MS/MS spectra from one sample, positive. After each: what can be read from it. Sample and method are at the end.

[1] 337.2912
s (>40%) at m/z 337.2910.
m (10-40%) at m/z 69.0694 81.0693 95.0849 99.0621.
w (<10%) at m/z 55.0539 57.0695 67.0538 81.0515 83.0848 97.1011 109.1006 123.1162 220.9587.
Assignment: By mass alone: 123.1162 C9H15+, 109.1006 C8H13+, 97.1011 C7H13+, 95.0849 C7H11+, 83.0848 C6H11+, 81.0693 C6H9+, 69.0694 C5H9+, 67.0538 C5H7+, 57.0695 C4H9+, 55.0539 C4H7+. No formula scored well. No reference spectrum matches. Observed at 818 s.

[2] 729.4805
s (>40%) at m/z 146.9809 [C2H5NaO4P+].
m (10-40%) at m/z 67.0537 [C5H7+] 69.0330 [C4H5O+] 79.0536 [C6H7+] 81.0693 [C6H9+] 95.0849 [C7H11+] 279.2673 [C19H35O+] 605.4886.
w (<10%) at m/z 55.0538 [C4H7+] 69.0693 [C5H9+] 83.0849 [C6H11+] 93.0692 [C7H9+] 97.0640 [C6H9O+] 729.4796 [C41H71NaO7P+ precursor].
Assignment: Ion formula probably C41H71NaO7P+. This ion alone may not settle the call. Observed at 830 s.

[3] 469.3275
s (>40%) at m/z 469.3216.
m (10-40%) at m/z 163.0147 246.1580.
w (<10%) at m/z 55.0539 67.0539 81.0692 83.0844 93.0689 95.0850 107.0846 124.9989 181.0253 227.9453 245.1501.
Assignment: By mass alone: 107.0846 C8H11+, 95.0850 C7H11+, 93.0689 C7H9+, 81.0692 C6H9+, 67.0539 C5H7+, 55.0539 C4H7+. Candidate ion formulas, none certain: C28H46NaO4+, score 0.18. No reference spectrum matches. Observed at 827 s.

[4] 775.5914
s (>40%) at m/z 184.0726 [C5H15NO4P+].
m (10-40%) at m/z 86.0958 [C5H12N+] 185.0759 186.0772.
w (<10%) at m/z 60.0803 67.0537 79.0537 87.0991 93.0693 95.0849 124.9992 [C2H6O4P+] 187.0805 385.2735 386.2771.
Assignment: Ion formula probably C42H84N2O8P+. This ion alone may not settle the call. Observed at 850 s.

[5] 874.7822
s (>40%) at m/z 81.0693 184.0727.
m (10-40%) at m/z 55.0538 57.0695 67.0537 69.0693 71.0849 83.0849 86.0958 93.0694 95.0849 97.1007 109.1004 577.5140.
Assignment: By mass alone: 109.1004 C8H13+, 97.1007 C7H13+, 95.0849 C7H11+, 93.0694 C7H9+, 86.0958 C5H12N+, 83.0849 C6H11+, 81.0693 C6H9+, 71.0849 C5H11+, 69.0693 C5H9+, 67.0537 C5H7+, 57.0695 C4H9+, 55.0538 C4H7+. No formula scored well. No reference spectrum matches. Observed at 841 s.

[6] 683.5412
s (>40%) at m/z 353.2651 [C21H37O4+].
m (10-40%) at m/z 184.0723 [C9H12O4+•] 371.2629.
w (<10%) at m/z 86.0956 104.1060 333.2480.
Assignment: Ion formula probably C38H76NaO8+. This scan alone may not settle the call. Observed at 817 s.

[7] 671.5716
s (>40%) at m/z 303.2284 [C18H32NaO2+] 405.2132 671.5711 [C45H76NaO2+ precursor].
m (10-40%) at m/z 95.0849 [C7H11+] 147.1160 [C11H15+] 341.3045.
w (<10%) at m/z 57.0697 [C4H9+] 67.0537 [C5H7+] 81.0691 [C6H9+] 109.1007 [C8H13+] 161.1314 [C12H17+] 173.0098 184.0725 369.3504.
Assignment: Tentatively the lipid CE 18:2 (C45H76O2, [M+Na]+). Observed at 844 s.

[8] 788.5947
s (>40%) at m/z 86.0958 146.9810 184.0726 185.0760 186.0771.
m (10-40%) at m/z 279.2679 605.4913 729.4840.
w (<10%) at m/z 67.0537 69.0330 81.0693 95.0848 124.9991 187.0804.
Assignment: By mass alone: 95.0848 C7H11+, 86.0958 C5H12N+, 81.0693 C6H9+, 69.0330 C4H5O+, 67.0537 C5H7+. No formula scored well. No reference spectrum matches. Observed at 827 s.

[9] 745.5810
s (>40%) at m/z 184.0726 [C5H15NO4P+].
m (10-40%) at m/z 86.0957 [C5H12N+] 185.0759 186.0771.
w (<10%) at m/z 60.0803 87.0991 124.9991 [C2H6O4P+] 187.0801.
Assignment: Ion formula probably C41H82N2O7P+. This spectrum alone may not be enough to confirm it. Observed at 846 s.

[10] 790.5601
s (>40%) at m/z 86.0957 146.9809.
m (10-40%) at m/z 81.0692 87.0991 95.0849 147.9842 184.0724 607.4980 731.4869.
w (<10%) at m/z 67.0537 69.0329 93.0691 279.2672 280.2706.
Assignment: Ion formula probably C44H80NNaO7P+. The selected precursor is its M+2 isotope peak. Observed at 828 s.

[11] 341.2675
s (>40%) at m/z 57.0694 [C4H9+] 71.0849 [C5H11+].
m (10-40%) at m/z 57.0331 [C3H5O+] 58.0728 69.0693 [C5H9+] 72.0883 81.0692 [C6H9+] 83.0848 [C6H11+] 85.1005 [C6H13+] 86.1039 95.0848 [C7H11+] 96.0881.
w (<10%) at m/z 55.0539 [C4H7+] 67.0537 [C5H7+].
Assignment: Ion formula probably C20H37O4+. This spectrum alone may not be enough to confirm it. Observed at 819 s.

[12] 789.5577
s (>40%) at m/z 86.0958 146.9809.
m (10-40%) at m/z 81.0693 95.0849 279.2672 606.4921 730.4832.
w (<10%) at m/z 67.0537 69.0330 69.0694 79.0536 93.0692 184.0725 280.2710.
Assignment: Tentatively the lipid PC O-36:5 (C44H80NO7P, [M+Na]+). The selected precursor is its M+1 isotope peak. Observed at 828 s.

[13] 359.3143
s (>40%) at m/z 57.0694 [C4H9+] 71.0849 [C5H11+] 85.1004 [C6H13+] 95.0847 [C7H11+] 313.2037 331.2143.
m (10-40%) at m/z 67.0536 [C5H7+] 69.0692 [C5H9+] 81.0691 [C6H9+] 83.0847 [C6H11+] 97.1003 [C7H13+] 109.1002 [C8H13+] 295.1942 341.3040.
Assignment: Probably MG 18:0, C21H42O4, as [M+H]+. Observed at 843 s.

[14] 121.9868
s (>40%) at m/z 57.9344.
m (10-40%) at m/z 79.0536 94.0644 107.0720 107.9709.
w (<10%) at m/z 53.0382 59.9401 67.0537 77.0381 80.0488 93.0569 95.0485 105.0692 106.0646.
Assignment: No formula scored well. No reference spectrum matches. Observed at 828 s.

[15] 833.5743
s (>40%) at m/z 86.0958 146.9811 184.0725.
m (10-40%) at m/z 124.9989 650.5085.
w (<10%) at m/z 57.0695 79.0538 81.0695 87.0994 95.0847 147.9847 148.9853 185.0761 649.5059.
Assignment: By mass alone: 95.0847 C7H11+, 86.0958 C5H12N+, 81.0695 C6H9+, 57.0695 C4H9+. No formula scored well. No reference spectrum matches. Observed at 830 s.

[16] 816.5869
s (>40%) at m/z 184.0725.
m (10-40%) at m/z 86.0957 [C5H12N+] 146.9809 [C2H5NaO4P+] 635.5007.
w (<10%) at m/z 60.0802 71.0723 104.1062 124.9990 185.0760.
Assignment: Ion formula probably C46H84NNaO7P+. Class: Glycerophospholipids. Observed at 836 s.

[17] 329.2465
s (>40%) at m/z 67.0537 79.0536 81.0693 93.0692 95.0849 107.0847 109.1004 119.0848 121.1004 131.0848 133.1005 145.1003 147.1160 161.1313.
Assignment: By mass alone: 161.1313 C12H17+, 147.1160 C11H15+, 145.1003 C11H13+, 133.1005 C10H13+, 131.0848 C10H11+, 121.1004 C9H13+, 119.0848 C9H11+, 109.1004 C8H13+, 107.0847 C8H11+, 95.0849 C7H11+, 93.0692 C7H9+, 81.0693 C6H9+, 79.0536 C6H7+, 67.0537 C5H7+. No formula scored well. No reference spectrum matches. Observed at 821 s.

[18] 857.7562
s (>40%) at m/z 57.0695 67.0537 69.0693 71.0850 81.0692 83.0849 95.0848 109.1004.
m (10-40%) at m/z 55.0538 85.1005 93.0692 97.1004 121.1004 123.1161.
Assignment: By mass alone: 123.1161 C9H15+, 121.1004 C9H13+, 109.1004 C8H13+, 97.1004 C7H13+, 95.0848 C7H11+, 93.0692 C7H9+, 85.1005 C6H13+, 83.0849 C6H11+, 81.0692 C6H9+, 71.0850 C5H11+, 69.0693 C5H9+, 67.0537 C5H7+, 57.0695 C4H9+, 55.0538 C4H7+. No formula scored well. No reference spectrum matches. Observed at 838 s.

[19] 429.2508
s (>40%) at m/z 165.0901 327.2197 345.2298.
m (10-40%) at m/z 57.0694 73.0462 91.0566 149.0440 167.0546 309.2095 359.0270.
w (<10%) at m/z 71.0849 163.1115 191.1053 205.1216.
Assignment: Reads as metal adduct ion. Observed at 835 s.

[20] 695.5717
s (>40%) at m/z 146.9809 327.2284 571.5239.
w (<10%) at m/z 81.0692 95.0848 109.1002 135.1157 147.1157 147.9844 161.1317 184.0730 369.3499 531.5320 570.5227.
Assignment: Ion formula probably C47H76NaO2+. Observed at 843 s.

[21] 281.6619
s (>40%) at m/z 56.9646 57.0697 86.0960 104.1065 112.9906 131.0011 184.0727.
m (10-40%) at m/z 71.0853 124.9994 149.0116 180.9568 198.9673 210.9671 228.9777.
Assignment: By mass alone: 71.0853 C5H11+, 57.0697 C4H9+. No formula scored well. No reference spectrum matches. Observed at 820 s.

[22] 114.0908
s (>40%) at m/z 114.0905 [C6H12NO+ precursor].
m (10-40%) at m/z 68.0489 [C4H6N+] 70.0646 [C4H8N+] 84.0801 [C5H10N+].
w (<10%) at m/z 51.9396 55.0174 [C3H3O+] 55.0538 [C4H7+] 56.0491 [C3H6N+] 69.0693 [C5H9+] 71.0486 [C4H7O+] 72.0437 [C3H6NO+] 82.0280 86.0593 [C4H8NO+] 86.0706.
Assignment: Likely formula C6H11NO ([M+H]+, ion C6H12NO+). Observed at 837 s.
Structure candidates for C6H11NO [M+H]+, most likely first: Caprolactam, OC1=NCCCCC1, p=0.33; 2-imino-4-methylpentanal, CC(C)CC(=N)C=O, p=0.05; 2-iminohexanal, CCCCC(=N)C=O, p=0.05; none of these, p=0.57

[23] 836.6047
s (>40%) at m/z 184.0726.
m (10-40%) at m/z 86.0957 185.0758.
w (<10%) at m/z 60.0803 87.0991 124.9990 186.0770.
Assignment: Probably PC 40:6, C48H84NO8P, as [M+H]+. The selected precursor is its M+2 isotope peak. Observed at 846 s.

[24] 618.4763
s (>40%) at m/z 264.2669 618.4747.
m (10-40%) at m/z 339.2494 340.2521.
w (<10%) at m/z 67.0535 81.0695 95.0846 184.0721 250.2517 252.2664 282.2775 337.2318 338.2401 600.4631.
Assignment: Losses from the precursor: H2O to 600.4631. By mass alone: 95.0846 C7H11+, 81.0695 C6H9+, 67.0535 C5H7+. No formula scored well. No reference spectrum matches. Observed at 845 s.

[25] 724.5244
s (>40%) at m/z 67.0537 [C5H7+] 79.0536 [C6H7+] 81.0692 [C6H9+] 91.0535 [C7H7+] 93.0691 [C7H9+] 95.0848 [C7H11+] 119.0847 [C9H11+] 266.2828 [C18H36N+] 361.2728 362.2761.
m (10-40%) at m/z 105.0690 [C8H9+] 267.2860 364.2602 [C25H34NO+] 365.2629.
Assignment: Composition C41H75NO7P+; not identified further. Class: Glycerophospholipids. Observed at 835 s.

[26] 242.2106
s (>40%) at m/z 55.0539 [C4H7+] 69.0693 [C5H9+] 81.0692 [C6H9+] 83.0849 [C6H11+] 95.0848 [C7H11+] 97.1005 [C7H13+].
m (10-40%) at m/z 57.0695 [C4H9+] 67.0537 [C5H7+] 79.0536 [C6H7+] 93.0693 [C7H9+] 107.0847 [C8H11+] 121.1004 [C9H13+] 163.1473 [C12H19+] 181.1582 [C12H21O+].
Assignment: Ion formula probably C14H28NO2+. Observed at 839 s.

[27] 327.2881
s (>40%) at m/z 57.0694 [C4H9+] 71.0850 [C5H11+].
m (10-40%) at m/z 55.0539 [C4H7+] 57.0331 [C3H5O+] 67.0537 [C5H7+] 69.0693 [C5H9+] 81.0693 [C6H9+] 83.0850 [C6H11+] 85.1005 [C6H13+] 95.0848 [C7H11+] 97.1006 [C7H13+] 109.1004 [C8H13+] 313.2039 327.2882 [C20H39O3+ precursor].
Assignment: Tentatively the lipid MG 17:0 (C20H40O4, [M+H-H2O]+). Observed at 834 s.

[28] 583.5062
s (>40%) at m/z 55.0538 [C4H7+] 57.0695 [C4H9+] 67.0537 [C5H7+] 69.0329 [C4H5O+] 69.0693 [C5H9+] 79.0536 [C6H7+] 81.0692 [C6H9+] 83.0849 [C6H11+] 91.0535 [C7H7+] 93.0692 [C7H9+] 95.0848 [C7H11+] 97.0640 [C6H9O+] 121.1004 [C9H13+] 279.2672 [C19H35O+].
Assignment: Ion formula probably C39H67O3+. Observed at 838 s.

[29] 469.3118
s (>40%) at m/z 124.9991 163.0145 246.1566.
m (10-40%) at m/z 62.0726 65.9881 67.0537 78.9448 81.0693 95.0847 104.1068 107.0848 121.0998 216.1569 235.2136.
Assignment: By mass alone: 107.0848 C8H11+, 104.1068 C5H14NO+, 95.0847 C7H11+, 81.0693 C6H9+, 67.0537 C5H7+. Often a marker: 104.1068 (choline); isomers are possible. No formula scored well. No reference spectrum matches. Observed at 824 s.

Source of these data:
Sample origin: Homo sapiens
Acquired on: Orbitrap Fusion Lumos
Sample metadata: method: C18 HSS T3, positive mode; extract: cold ethanol protein precipitation; material: plasma (NIST SRM 1950)
Data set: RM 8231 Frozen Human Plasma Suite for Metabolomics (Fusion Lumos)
